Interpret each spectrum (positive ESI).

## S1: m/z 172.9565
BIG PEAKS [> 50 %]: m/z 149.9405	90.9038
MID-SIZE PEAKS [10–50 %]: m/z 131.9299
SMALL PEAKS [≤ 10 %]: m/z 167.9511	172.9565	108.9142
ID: Reads as inorganic or metal-containing ion. Confidence 0.80. It comes off at 8.6 min.

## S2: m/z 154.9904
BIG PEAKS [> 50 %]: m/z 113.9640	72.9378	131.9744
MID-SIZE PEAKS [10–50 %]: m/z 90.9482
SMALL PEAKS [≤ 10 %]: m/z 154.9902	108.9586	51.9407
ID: Reads as inorganic or metal-containing ion. Confidence 0.80. It comes off at 8.6 min.

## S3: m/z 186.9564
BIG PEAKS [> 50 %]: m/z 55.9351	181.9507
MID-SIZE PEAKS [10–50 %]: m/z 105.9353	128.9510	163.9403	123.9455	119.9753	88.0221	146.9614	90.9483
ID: Reads as inorganic or metal-containing ion. Confidence 0.80. It comes off at 8.6 min.

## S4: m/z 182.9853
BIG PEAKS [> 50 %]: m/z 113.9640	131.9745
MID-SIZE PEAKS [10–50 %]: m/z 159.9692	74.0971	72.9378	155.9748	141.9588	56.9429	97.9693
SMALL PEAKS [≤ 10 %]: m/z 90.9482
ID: Reads as inorganic or metal-containing ion. Confidence 0.80. It comes off at 8.7 min.

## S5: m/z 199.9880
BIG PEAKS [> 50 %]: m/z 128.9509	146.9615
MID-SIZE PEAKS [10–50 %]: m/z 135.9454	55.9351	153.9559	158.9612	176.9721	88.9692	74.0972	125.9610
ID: Reads as inorganic or metal-containing ion. Confidence 0.80. It comes off at 8.7 min.

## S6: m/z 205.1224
BIG PEAKS [> 50 %]: m/z 205.1225 [C13H17O2+ precursor]
MID-SIZE PEAKS [10–50 %]: m/z 113.9641	159.1171 [C12H15+ (CH2O2 lost)]	131.9745	187.1116 [C13H15O+ (H2O lost)]	145.1013 [C11H13+ (C2H4O2 lost)]	131.0853 [C10H11+ (C3H6O2 lost)]	119.0859 [C9H11+ (C4H6O2 lost)]	105.0702 [C8H9+ (C5H8O2 lost)]	121.1012 [C9H13+ (C4H4O2 lost)]
ID: The ion is C13H17O2+. Confidence 1.00. It comes off at 8.7 min.

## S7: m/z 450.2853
BIG PEAKS [> 50 %]: m/z 74.0970 [C4H12N+]
MID-SIZE PEAKS [10–50 %]: m/z 57.0705 [C4H9+]
SMALL PEAKS [≤ 10 %]: m/z 303.3181	381.8865	68.0333
ID: Tentative composition C25H40NO6+. A better scan would help confirm this. Confidence 0.70. It comes off at 8.7 min.

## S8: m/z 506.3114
BIG PEAKS [> 50 %]: m/z 74.0971 [C4H12N+]
MID-SIZE PEAKS [10–50 %]: m/z 219.1600 [C11H23O4+]	57.0706 [C4H9+]
SMALL PEAKS [≤ 10 %]: m/z 141.9725	242.1423	135.0806	81.9979	160.1760
ID: Tentative composition C28H44NO7+. This ion alone may not settle the call. Confidence 0.75. It comes off at 8.7 min.

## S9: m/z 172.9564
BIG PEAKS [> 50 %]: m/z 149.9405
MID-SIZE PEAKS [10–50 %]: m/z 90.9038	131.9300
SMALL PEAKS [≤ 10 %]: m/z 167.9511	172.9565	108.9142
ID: Reads as inorganic or metal-containing ion. Confidence 0.80. It comes off at 8.7 min.

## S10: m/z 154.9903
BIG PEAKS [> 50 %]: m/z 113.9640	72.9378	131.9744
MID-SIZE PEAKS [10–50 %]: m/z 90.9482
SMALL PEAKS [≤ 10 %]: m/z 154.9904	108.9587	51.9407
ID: Reads as inorganic or metal-containing ion. Confidence 0.80. It comes off at 8.7 min.

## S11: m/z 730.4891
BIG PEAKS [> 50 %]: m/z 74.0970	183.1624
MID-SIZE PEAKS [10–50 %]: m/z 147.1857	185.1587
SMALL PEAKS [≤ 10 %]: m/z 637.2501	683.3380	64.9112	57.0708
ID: Small ions: 74.0970 C4H12N+. Ranked ion formulas (unconfirmed): C42H68NO9+ (54% of fragment height). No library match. It comes off at 8.8 min.

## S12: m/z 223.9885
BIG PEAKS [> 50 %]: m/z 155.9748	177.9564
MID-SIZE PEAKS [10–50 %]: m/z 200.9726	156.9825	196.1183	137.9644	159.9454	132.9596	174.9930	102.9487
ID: Reads as inorganic or metal-containing ion. Confidence 0.80. It comes off at 8.8 min.

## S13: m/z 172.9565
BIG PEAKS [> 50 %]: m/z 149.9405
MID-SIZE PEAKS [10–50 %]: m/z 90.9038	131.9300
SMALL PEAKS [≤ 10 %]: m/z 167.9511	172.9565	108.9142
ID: Reads as inorganic or metal-containing ion. Confidence 0.80. It comes off at 8.8 min.

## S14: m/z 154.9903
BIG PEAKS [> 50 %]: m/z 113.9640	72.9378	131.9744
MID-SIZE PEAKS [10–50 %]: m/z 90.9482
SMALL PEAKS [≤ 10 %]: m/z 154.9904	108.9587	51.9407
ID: Reads as inorganic or metal-containing ion. Confidence 0.80. It comes off at 8.8 min.

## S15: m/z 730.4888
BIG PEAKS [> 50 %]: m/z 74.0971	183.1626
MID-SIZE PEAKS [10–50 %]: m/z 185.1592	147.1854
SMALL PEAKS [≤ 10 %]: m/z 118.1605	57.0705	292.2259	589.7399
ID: Small ions: 74.0971 C4H12N+. Ranked ion formulas (unconfirmed): C42H68NO9+ (67% of fragment height). Top candidate: [M+H]+ of C42H67NO9. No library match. It comes off at 8.9 min.

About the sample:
Source given for the study: environmental samples
Instrument: Q Exactive
Study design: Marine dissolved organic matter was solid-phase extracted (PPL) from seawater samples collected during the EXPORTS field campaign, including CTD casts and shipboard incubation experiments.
Setting: shipboard incubation experiment
Material: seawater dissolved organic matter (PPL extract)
Method: LC-MS/MS positive mode, Q Exactive
Title: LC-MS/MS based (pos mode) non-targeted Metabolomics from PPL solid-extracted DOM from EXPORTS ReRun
Keywords: dom, EXPORTS, Marine Metabolomics
MassIVE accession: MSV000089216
